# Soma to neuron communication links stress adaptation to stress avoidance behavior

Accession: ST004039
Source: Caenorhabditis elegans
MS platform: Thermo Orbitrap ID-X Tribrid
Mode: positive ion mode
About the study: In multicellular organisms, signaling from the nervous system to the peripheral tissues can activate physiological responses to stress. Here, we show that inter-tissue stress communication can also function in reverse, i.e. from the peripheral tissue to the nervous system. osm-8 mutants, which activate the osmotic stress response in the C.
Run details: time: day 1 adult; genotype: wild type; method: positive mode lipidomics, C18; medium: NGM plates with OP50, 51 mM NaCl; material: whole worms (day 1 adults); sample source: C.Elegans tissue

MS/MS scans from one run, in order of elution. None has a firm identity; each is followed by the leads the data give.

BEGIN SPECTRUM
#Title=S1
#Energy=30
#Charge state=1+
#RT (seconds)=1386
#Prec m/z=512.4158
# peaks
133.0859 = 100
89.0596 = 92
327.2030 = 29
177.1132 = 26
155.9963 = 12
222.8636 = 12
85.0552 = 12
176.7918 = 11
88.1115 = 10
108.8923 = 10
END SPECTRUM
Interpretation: [M+NH4]+ of C26H54O8; a weak lead is Dodecylheptaglycol, CCCCCCCCCCCCOCCOCCOCCOCCOCCOCCOCCO or something close to it. This scan alone may not settle the call. Confidence 0.50.
Peak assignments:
- 89.0596: C4H9O2+
- 133.0859: C6H13O3+
Ranked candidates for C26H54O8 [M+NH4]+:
- Dodecylheptaglycol, CCCCCCCCCCCCOCCOCCOCCOCCOCCOCCOCCO, p=35%
- CCCCCCOCCOCCOCCOCCOCCOCCOCCOCCCCCC, p=8%
- CCCCCCCOCCOCCOCCOCCOCCOCCOCCOCCCCC, p=6%
- other, p=51%

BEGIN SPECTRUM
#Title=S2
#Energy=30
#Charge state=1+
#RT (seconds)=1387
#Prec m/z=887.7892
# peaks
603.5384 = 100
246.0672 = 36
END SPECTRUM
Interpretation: The ion is C56H104NO6+. What was isolated is the M+1 isotope of that ion.

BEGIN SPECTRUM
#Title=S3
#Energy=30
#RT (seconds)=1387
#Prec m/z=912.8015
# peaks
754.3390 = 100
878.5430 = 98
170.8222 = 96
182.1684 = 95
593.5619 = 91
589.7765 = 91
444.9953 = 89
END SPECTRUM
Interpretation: Ion formula probably C58H106NO6+. Much of the strong signal is not assigned to this ion.

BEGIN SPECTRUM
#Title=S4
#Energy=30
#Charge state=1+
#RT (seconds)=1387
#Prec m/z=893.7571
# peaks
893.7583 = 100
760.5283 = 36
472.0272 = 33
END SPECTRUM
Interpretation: Ion formula probably C56H102NaO6+. Another ion of the same compound would help confirm this.

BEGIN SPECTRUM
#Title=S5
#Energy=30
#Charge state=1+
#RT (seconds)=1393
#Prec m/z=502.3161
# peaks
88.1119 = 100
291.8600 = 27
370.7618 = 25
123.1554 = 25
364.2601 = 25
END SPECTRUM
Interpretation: Low-mass fragments fit 88.1119 C5H14N+. Candidate ion formulas, none certain: C29H44NO6+ (50% of fragment height).

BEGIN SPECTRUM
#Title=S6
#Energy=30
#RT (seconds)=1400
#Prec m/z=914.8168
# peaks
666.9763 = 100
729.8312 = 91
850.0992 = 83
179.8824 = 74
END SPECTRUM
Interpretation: Ion formula probably C58H108NO6+. Much of the strong signal is not assigned to this ion.

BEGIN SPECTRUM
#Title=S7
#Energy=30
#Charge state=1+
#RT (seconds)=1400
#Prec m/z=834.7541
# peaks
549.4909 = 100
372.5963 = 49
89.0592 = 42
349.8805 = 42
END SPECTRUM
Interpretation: Ion formula probably C52H100NO6+.

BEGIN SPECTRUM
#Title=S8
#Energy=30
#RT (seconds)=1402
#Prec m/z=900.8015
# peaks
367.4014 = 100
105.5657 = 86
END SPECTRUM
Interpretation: The ion is C57H106NO6+. This scan alone may not settle the call. Much of the strong signal is not assigned to this ion.

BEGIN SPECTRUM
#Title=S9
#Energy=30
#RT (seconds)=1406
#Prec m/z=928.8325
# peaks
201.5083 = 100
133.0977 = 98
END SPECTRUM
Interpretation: Ion formula probably C59H110NO6+. This scan alone may not settle the call. Much of the strong signal is not assigned to this ion.

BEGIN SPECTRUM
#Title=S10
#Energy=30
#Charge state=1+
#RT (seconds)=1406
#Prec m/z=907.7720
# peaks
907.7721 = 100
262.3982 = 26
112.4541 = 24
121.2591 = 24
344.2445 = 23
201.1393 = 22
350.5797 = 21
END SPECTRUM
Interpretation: The ion is C57H104NaO6+. Another ion of the same compound would help confirm this.

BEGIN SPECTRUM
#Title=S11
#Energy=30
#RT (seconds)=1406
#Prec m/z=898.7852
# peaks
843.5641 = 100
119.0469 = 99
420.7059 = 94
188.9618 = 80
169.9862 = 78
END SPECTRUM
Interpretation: Ion formula probably C55H105NNaO6+. Another ion of the same compound would help confirm this. Much of the strong signal is not assigned to this ion.

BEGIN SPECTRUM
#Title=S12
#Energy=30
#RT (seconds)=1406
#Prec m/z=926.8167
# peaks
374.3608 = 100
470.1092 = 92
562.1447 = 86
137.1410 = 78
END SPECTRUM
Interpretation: Ion formula probably C59H108NO6+.

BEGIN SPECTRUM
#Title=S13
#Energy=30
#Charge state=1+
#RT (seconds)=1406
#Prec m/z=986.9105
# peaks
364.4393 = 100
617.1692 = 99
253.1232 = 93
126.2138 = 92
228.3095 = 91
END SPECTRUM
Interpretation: Ion formula probably C63H120NO6+. Much of the strong signal is not assigned to this ion.

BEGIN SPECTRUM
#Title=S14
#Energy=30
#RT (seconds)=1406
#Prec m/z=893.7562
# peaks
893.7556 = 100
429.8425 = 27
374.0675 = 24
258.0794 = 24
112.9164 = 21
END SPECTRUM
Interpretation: Ion formula probably C56H102NaO6+. Another ion of the same compound would help confirm this.

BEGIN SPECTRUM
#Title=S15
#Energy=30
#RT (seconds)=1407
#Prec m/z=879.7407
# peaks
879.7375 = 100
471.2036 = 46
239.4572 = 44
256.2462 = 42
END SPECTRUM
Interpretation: The ion is C55H100NaO6+. Another ion of the same compound would help confirm this. The spectrum may be mixed.
